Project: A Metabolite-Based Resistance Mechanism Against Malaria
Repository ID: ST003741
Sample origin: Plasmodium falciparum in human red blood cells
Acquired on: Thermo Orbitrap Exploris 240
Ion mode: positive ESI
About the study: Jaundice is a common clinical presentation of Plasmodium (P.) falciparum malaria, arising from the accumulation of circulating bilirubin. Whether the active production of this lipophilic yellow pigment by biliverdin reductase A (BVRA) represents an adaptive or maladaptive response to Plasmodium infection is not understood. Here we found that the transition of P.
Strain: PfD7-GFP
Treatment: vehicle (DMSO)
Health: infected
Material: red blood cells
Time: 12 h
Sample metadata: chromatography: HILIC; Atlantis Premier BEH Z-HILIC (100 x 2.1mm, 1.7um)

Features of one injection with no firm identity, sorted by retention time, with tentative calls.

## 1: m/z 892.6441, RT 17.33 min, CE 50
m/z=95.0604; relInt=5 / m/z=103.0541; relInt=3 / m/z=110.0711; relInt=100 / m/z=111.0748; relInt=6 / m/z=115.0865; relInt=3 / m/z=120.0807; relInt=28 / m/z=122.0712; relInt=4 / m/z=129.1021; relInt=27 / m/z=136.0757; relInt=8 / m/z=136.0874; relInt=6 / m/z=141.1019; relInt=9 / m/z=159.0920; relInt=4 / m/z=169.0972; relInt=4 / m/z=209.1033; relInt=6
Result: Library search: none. No confident formula. By mass alone: 141.1019 C7H13N2O+, 136.0757 C8H10NO+, 129.1021 C6H13N2O+, 120.0807 C8H10N+, 110.0711 C5H8N3+. The spectrum may be mixed.

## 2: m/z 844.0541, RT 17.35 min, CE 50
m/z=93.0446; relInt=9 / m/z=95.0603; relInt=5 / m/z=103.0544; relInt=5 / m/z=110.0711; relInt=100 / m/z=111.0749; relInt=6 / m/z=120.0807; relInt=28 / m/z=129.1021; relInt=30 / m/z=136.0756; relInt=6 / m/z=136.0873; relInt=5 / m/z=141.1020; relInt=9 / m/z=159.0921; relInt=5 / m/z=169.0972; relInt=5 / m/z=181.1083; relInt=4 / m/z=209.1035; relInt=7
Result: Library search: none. No confident formula. By mass alone: 141.1020 C7H13N2O+, 136.0756 C8H10NO+, 129.1021 C6H13N2O+, 120.0807 C8H10N+, 110.0711 C5H8N3+, 93.0446 C5H5N2+. The spectrum may be mixed.

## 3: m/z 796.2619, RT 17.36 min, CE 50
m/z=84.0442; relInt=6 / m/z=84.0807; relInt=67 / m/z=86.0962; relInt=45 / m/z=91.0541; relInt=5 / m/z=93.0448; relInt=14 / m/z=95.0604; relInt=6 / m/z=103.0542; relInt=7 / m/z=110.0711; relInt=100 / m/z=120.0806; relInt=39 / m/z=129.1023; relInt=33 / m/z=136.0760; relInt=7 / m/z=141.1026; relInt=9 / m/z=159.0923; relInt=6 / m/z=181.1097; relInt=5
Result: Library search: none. No confident formula. By mass alone: 136.0760 C8H10NO+, 129.1023 C6H13N2O+, 120.0806 C8H10N+, 110.0711 C5H8N3+, 103.0542 C8H7+, 95.0604 C5H7N2+, 93.0448 C5H5N2+, 91.0541 C7H7+, 86.0962 C5H12N+, 84.0807 C5H10N+, 84.0442 C4H6NO+. The spectrum may be mixed.

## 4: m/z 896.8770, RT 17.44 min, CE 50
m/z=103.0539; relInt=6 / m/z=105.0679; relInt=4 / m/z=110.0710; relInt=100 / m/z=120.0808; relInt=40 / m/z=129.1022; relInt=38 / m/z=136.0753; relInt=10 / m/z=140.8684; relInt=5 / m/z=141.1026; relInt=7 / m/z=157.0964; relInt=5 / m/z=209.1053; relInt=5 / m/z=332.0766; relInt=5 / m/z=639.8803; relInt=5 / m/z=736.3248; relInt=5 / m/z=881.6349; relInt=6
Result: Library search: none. No confident formula. By mass alone: 136.0753 C8H10NO+, 129.1022 C6H13N2O+, 120.0808 C8H10N+, 110.0710 C5H8N3+, 103.0539 C8H7+. The spectrum may be mixed.

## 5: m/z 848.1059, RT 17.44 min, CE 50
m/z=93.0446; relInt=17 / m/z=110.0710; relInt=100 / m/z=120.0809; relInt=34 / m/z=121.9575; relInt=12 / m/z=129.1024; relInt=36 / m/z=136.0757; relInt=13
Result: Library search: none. No confident formula. By mass alone: 136.0757 C8H10NO+, 129.1024 C6H13N2O+, 120.0809 C8H10N+, 110.0710 C5H8N3+, 93.0446 C5H5N2+. The spectrum may be mixed.

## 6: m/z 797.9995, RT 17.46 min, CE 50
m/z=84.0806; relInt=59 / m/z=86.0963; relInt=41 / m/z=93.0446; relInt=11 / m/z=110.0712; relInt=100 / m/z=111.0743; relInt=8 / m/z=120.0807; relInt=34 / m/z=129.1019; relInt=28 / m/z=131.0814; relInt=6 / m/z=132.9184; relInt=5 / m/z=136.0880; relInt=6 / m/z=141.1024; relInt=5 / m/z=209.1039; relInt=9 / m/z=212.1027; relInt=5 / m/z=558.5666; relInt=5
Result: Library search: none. No confident formula. By mass alone: 141.1024 C7H13N2O+, 131.0814 C5H11N2O2+, 129.1019 C6H13N2O+, 120.0807 C8H10N+, 110.0712 C5H8N3+, 93.0446 C5H5N2+, 86.0963 C5H12N+, 84.0806 C5H10N+. The spectrum may be mixed.

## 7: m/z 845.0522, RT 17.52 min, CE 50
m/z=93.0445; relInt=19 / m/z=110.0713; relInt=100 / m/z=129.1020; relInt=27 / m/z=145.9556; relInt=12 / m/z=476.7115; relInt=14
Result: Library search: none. No confident formula. By mass alone: 129.1020 C6H13N2O+, 110.0713 C5H8N3+, 93.0445 C5H5N2+.

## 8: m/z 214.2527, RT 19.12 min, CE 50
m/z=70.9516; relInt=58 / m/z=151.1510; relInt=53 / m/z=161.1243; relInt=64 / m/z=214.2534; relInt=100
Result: Tentative composition C14H32N+. Much of the strong signal is not assigned to this ion.

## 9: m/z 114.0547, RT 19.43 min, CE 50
m/z=43.0178; relInt=7; annotation=C2H3O+ (loss of C3H5NO) / m/z=44.0494; relInt=100; annotation=C2H6N+ (loss of C3H2O2) / m/z=49.9837; relInt=7 / m/z=58.0651; relInt=6; annotation=C3H8N+ (loss of C2O2) / m/z=68.0495; relInt=7; annotation=C4H6N+ (loss of CH2O2) / m/z=72.0809; relInt=18 / m/z=86.0714; relInt=7 / m/z=114.0550; relInt=29; annotation=C5H8NO2+ precursor
Result: Likely formula C5H7NO2 ([M+H]+, ion C5H8NO2+). Class: Carboxylic acids and derivatives. Confidence 0.84. The spectrum may be mixed.
Structure candidates for C5H7NO2 [M+H]+, most likely first: Propargylglycine, C#CCC(N)C(=O)O 0.12 | 2,5-Dihydro-1H-pyrrole-2-carboxylic acid, O=C(O)C1C=CCN1 0.12 | Acetic acid, 2-(prop-2-ynylamino)-, C#CCNCC(=O)O 0.08 | something else 0.68
